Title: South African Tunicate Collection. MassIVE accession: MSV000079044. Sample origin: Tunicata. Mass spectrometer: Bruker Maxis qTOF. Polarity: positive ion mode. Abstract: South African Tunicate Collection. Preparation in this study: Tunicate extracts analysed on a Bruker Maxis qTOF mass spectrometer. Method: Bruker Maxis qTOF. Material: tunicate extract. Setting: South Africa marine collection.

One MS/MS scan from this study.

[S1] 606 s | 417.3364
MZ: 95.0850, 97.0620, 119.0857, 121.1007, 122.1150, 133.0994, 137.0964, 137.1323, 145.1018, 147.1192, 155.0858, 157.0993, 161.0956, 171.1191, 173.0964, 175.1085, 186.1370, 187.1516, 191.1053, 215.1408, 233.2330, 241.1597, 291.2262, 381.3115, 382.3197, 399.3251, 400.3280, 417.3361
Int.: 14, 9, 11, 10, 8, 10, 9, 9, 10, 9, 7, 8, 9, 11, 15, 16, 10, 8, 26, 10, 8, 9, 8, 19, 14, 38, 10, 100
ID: The ion is C27H45O3+.
